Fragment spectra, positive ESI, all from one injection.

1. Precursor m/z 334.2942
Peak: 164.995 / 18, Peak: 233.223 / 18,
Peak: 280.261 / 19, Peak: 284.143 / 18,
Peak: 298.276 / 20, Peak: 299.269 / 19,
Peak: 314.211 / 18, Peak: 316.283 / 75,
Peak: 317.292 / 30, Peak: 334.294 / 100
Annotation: Tentative composition C18H40NO4+. Some main peaks are unassigned, so the spectrum may be mixed. Eluted at 4.8 min.

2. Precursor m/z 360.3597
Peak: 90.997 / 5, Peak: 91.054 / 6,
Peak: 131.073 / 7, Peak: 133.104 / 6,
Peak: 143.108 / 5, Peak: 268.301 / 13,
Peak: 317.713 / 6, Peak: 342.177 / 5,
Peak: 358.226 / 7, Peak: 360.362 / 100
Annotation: [M]+ of C25H46N; a weak lead is Cetalkonium, CCCCCCCCCCCCCCCC[N+](C)(C)Cc1ccccc1 or something close to it. Eluted at 7.0 min.

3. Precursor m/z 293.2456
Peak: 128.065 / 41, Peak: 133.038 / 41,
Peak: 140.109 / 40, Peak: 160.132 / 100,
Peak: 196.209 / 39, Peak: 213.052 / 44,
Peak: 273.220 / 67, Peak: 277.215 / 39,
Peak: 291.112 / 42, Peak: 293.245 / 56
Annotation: Tentative composition C14H33N2O4+. This scan alone may not settle the call. Some main peaks are unassigned, so the spectrum may be mixed. Eluted at 3.7 min.

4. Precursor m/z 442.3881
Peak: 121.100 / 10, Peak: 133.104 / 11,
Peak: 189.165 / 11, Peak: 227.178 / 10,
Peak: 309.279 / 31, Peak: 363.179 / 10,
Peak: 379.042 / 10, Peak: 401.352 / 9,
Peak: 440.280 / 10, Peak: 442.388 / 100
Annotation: Tentative composition C26H52NO4+. Eluted at 6.7 min.

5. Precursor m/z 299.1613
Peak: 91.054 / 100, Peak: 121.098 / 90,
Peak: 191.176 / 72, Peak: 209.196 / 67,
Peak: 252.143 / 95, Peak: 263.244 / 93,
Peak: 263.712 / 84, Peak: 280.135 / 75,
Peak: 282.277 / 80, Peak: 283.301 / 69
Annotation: Tentative composition C15H19N6O+. Some main peaks are unassigned, so the spectrum may be mixed. Eluted at 6.1 min.

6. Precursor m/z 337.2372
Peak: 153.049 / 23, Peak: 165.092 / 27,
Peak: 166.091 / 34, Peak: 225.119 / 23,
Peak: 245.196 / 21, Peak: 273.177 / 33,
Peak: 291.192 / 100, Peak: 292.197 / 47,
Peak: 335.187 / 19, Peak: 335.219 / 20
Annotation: Tentative composition C20H33O4+. This scan alone may not settle the call. Some main peaks are unassigned, so the spectrum may be mixed. Eluted at 7.1 min.

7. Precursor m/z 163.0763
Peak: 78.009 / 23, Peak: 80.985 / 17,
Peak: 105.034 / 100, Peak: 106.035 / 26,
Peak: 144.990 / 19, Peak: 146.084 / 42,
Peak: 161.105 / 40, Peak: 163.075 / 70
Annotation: Tentative composition C10H11O2+. This scan alone may not settle the call. Eluted at 6.2 min.

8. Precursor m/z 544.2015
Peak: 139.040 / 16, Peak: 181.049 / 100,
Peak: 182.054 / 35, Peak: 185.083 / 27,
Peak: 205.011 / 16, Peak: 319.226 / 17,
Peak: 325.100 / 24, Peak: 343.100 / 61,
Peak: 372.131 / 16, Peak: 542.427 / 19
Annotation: Tentative composition C24H34NO13+. Eluted at 3.3 min.

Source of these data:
Sample origin: Homo sapiens
Acquired on: maXis
Method: electrospray ionization (positive), C18 reverse phase, maXis Impact
Clinical group: healthy
Extract: ethanol-water (1:1)
Material: skin swab
Title: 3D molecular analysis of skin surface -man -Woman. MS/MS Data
